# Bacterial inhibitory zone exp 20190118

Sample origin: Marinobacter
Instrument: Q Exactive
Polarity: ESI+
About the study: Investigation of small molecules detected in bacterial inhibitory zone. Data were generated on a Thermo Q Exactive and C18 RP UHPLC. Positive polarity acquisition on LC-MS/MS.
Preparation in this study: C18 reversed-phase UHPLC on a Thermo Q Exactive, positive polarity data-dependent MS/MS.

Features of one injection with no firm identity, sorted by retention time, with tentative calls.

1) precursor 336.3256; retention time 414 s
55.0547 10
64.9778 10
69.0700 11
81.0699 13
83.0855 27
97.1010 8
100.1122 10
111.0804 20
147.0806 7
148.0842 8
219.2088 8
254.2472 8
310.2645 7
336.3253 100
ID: Ion C22H42NO+, likely [M+H]+ of C22H41NO; structure open. This scan alone may not settle the call. (p = 0.71).
Peak formulas, by exact mass: 55.0547: C4H7+; 69.0700: C5H9+; 81.0699: C6H9+; 83.0855: C6H11+; 97.1010: C7H13+; 100.1122: C6H14N+; 111.0804: C7H11O+; 254.2472: C16H32NO+ (loss of C6H10); 336.3253: C22H42NO+ precursor

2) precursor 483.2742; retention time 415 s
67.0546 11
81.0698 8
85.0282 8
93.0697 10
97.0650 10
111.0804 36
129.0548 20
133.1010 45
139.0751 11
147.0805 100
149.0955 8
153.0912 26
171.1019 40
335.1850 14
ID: Ion formula probably C29H39O6+. (p = 0.56).
Peak formulas, by exact mass: 67.0546: C5H7+; 81.0698: C6H9+; 85.0282: C4H5O2+; 93.0697: C7H9+; 97.0650: C6H9O+; 111.0804: C7H11O+; 129.0548: C6H9O3+; 133.1010: C10H13+; 139.0751: C8H11O2+; 147.0805: C10H11O+; 149.0955: C10H13O+; 153.0912: C9H13O2+; 171.1019: C9H15O3+; 335.1850: C19H27O5+ (loss of C10H12O)
Structure candidates for C29H38O6 [M+H]+, most likely first: C=CCC1OC(c2ccc(CCC)cc2)OC2C(C(O)CO)OC(c3ccc(CCC)cc3)OC12 (10%); something else (90%)

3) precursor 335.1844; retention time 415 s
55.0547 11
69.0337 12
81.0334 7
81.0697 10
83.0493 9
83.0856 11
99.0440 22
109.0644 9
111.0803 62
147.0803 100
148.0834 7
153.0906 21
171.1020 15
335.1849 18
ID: Ion formula probably C19H27O5+. (p = 0.52).
Peak formulas, by exact mass: 55.0547: C4H7+; 69.0337: C4H5O+; 81.0334: C5H5O+; 81.0697: C6H9+; 83.0493: C5H7O+; 83.0856: C6H11+; 99.0440: C5H7O2+; 109.0644: C7H9O+; 111.0803: C7H11O+; 147.0803: C10H11O+ (loss of C9H16O4); 153.0906: C9H13O2+ (loss of C10H14O3); 171.1020: C9H15O3+ (loss of C10H12O2); 335.1849: C19H27O5+ precursor

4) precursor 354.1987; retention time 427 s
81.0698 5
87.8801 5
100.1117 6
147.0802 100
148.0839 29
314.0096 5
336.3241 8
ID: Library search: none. Formula: undetermined. Small ions: 100.1117 C6H14N+, 81.0698 C6H9+.

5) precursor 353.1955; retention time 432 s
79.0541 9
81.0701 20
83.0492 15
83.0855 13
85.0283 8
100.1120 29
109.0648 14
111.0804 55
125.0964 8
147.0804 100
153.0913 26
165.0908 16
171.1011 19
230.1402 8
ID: Ion C19H29O6+, likely [M+H]+ of C19H28O6; structure open. (p = 0.75).
Peak formulas, by exact mass: 79.0541: C6H7+; 81.0701: C6H9+; 83.0492: C5H7O+; 83.0855: C6H11+; 85.0283: C4H5O2+; 109.0648: C7H9O+; 111.0804: C7H11O+; 125.0964: C8H13O+; 147.0804: C10H11O+; 153.0913: C9H13O2+; 165.0908: C10H13O2+ (loss of C9H16O4); 171.1011: C9H15O3+ (loss of C10H14O3)

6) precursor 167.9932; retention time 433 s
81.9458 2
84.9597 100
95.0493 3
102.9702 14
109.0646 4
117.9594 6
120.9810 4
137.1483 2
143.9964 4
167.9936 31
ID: Reads as inorganic or metal-containing ion. (p = 0.80)

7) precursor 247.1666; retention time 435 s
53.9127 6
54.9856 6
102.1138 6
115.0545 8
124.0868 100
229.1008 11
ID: Ion formula probably C12H19N6+. This ion alone may not settle the call. (p = 0.83).
Peak formulas, by exact mass: 124.0868: C6H10N3+ (loss of C6H9N3)

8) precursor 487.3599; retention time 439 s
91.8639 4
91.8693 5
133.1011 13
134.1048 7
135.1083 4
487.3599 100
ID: Composition C25H52NaO7+; not identified further. This ion alone may not settle the call.

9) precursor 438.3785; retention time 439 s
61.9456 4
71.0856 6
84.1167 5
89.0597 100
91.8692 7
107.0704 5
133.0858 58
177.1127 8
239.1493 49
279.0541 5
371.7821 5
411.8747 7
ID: Ion C23H52NO6+, likely [M+NH4]+ of C23H48O6; structure open. Likely class: Organooxygen compounds. (p = 0.87).
Peak formulas, by exact mass: 71.0856: C5H11+; 107.0704: C4H11O3+; 239.1493: C10H23O6+ (loss of C13H29N)
Structure candidates for C23H48O6 [M+NH4]+, most likely first: 2-[2-[2-[2-(2-tridecoxyethoxy)ethoxy]ethoxy]ethoxy]ethanol, CCCCCCCCCCCCCOCCOCCOCCOCCOCCO (20%); CCCCCCCCCCCC(C)OCCOCCOCCOCCOCCO (in silico) (11%); something else (69%)

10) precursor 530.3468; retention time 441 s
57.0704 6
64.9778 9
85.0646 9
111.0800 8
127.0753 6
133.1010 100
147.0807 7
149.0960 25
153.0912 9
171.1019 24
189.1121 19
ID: Ion C31H48NO6+, likely [M+NH4]+ of C31H44O6; structure open. (p = 0.88).
Peak formulas, by exact mass: 57.0704: C4H9+; 85.0646: C5H9O+; 111.0800: C7H11O+; 127.0753: C7H11O2+; 133.1010: C10H13+; 147.0807: C10H11O+; 149.0960: C10H13O+; 153.0912: C9H13O2+; 171.1019: C9H15O3+; 189.1121: C9H17O4+

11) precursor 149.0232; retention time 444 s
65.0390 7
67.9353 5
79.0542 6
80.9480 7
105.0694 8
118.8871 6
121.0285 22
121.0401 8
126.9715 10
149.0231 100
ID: Composition C8H5O3+; not identified further.

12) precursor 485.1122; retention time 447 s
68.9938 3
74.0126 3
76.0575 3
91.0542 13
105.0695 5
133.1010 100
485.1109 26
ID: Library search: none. Formula: undetermined. Small ions: 133.1010 C10H13+, 91.0542 C7H7+.

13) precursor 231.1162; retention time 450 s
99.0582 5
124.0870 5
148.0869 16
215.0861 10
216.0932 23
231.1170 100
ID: Composition C18H15+; not identified further. This scan alone may not settle the call. (p = 0.96).
Peak formulas, by exact mass: 215.0861: C17H11+ (loss of CH4); 216.0932: C17H12+•; 231.1170: C18H15+ precursor

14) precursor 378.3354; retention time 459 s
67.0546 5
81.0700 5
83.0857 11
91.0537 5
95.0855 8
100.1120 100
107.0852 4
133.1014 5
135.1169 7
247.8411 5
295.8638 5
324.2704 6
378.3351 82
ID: Ion C24H44NO2+, likely [M+H]+ of C24H43NO2; structure open. (p = 0.73).
Peak formulas, by exact mass: 67.0546: C5H7+; 81.0700: C6H9+; 83.0857: C6H11+; 91.0537: C7H7+; 95.0855: C7H11+; 100.1120: C6H14N+; 107.0852: C8H11+; 133.1014: C10H13+; 135.1169: C10H15+; 378.3351: C24H44NO2+ precursor

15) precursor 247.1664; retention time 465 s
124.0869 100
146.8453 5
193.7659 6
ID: Ion formula probably C12H19N6+. (p = 0.51).
Peak formulas, by exact mass: 124.0869: C6H10N3+ (loss of C6H9N3)

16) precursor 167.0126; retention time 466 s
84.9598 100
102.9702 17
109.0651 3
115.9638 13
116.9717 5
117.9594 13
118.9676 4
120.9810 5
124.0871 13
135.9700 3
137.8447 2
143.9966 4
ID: Reads as inorganic or metal-containing ion. (p = 0.80)

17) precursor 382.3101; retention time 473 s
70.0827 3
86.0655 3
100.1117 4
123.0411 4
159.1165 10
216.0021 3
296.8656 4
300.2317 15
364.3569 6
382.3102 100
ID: Ion formula probably C26H40NO+. (p = 0.87).
Peak formulas, by exact mass: 100.1117: C6H14N+; 159.1165: C12H15+; 300.2317: C20H30NO+ (loss of C6H10); 382.3102: C26H40NO+ precursor
Structure candidates for C26H39NO [M+H]+, most likely first: C=C1CC23CCC4C(C)(C(=O)NC5CCCCC5)CCCC4(C)C2=CCC1C3 (14%); C=CC(=C)C(C)C=C1C(C)N(C(=CCC=CC)C(C)=CC)C(CC=O)C1(C)C (4%); something else (82%)

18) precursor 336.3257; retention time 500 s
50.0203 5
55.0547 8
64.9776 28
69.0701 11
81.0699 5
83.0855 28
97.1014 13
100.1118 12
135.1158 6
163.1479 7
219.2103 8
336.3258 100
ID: Ion C22H42NO+, likely [M+H]+ of C22H41NO; structure open. (p = 0.78).
Peak formulas, by exact mass: 55.0547: C4H7+; 69.0701: C5H9+; 81.0699: C6H9+; 83.0855: C6H11+; 97.1014: C7H13+; 100.1118: C6H14N+; 135.1158: C10H15+; 163.1479: C12H19+ (loss of C10H23NO); 219.2103: C16H27+ (loss of C6H15NO); 336.3258: C22H42NO+ precursor

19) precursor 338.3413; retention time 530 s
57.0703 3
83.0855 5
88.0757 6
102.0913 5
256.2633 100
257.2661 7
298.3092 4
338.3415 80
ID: [M+H]+ of C22H43NO; probably N-cyclohexylhexadecanamide, CCCCCCCCCCCCCCCC(=O)NC1CCCCC1 or a near isomer. Likely class: Fatty Acyls. (p = 0.75).
Peak formulas, by exact mass: 83.0855: C6H11+; 88.0757: C4H10NO+; 102.0913: C5H12NO+; 256.2633: C16H34NO+ (loss of C6H10); 338.3415: C22H44NO+ precursor
Structure candidates for C22H43NO [M+H]+, most likely first: N-cyclohexylhexadecanamide, CCCCCCCCCCCCCCCC(=O)NC1CCCCC1 (75%); something else (25%)

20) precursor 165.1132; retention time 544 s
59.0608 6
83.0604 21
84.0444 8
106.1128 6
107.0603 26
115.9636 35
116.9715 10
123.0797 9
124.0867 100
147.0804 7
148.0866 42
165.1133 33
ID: Ion formula probably C8H13N4+. (p = 0.88).
Peak formulas, by exact mass: 59.0608: C2H7N2+ (loss of C6H6N2); 83.0604: C4H7N2+ (loss of C4H6N2); 107.0603: C6H7N2+ (loss of C2H6N2); 124.0867: C6H10N3+ (loss of C2H3N); 148.0866: C8H10N3+ (loss of NH3); 165.1133: C8H13N4+ precursor

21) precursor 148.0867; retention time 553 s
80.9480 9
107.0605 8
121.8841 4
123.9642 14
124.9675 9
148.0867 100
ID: Ion formula probably C8H10N3+.

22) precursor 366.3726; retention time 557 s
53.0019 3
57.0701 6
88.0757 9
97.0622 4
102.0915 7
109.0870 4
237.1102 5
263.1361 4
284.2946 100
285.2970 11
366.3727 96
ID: [M+H]+ of C24H47NO; probably N-cyclohexyloctadecanamide, CCCCCCCCCCCCCCCCCC(=O)NC1CCCCC1 or a near isomer. (p = 0.77).
Peak formulas, by exact mass: 57.0701: C4H9+; 88.0757: C4H10NO+; 102.0915: C5H12NO+; 284.2946: C18H38NO+ (loss of C6H10); 366.3727: C24H48NO+ precursor
Structure candidates for C24H47NO [M+H]+, most likely first: N-cyclohexyloctadecanamide, CCCCCCCCCCCCCCCCCC(=O)NC1CCCCC1 (77%); something else (23%)

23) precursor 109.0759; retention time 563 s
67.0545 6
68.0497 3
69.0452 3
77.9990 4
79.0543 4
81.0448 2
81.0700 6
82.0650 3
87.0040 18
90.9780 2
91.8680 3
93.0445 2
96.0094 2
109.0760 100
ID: Ion C6H9N2+, likely [M+H]+ of C6H8N2; structure open.

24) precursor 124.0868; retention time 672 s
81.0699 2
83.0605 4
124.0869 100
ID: Composition C6H10N3+; not identified further. This scan alone may not settle the call. (p = 0.98).
Peak formulas, by exact mass: 83.0605: C4H7N2+ (loss of C2H3N); 124.0869: C6H10N3+ precursor

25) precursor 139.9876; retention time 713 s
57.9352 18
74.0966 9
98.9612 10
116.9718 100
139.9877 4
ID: Reads as inorganic or metal-containing ion. This scan alone may not settle the call. (p = 0.74)

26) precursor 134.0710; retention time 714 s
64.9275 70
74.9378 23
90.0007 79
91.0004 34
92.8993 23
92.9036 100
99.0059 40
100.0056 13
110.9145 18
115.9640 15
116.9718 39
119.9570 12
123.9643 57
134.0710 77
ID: Composition C7H8N3+; not identified further. This scan alone may not settle the call. Much of the strong signal is not assigned to this ion.

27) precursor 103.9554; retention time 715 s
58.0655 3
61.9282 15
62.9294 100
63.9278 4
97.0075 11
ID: Reads as inorganic or metal-containing ion. (p = 0.80)

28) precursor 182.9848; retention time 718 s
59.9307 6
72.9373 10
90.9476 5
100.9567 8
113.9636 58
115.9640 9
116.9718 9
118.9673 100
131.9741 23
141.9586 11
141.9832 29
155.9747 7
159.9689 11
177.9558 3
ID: Reads as inorganic or metal-containing ion. (p = 0.80)

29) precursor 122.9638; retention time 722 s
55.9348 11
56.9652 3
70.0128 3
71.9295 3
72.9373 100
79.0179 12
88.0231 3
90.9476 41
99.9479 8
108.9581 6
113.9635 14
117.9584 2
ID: Reads as inorganic or metal-containing ion. (p = 0.80)
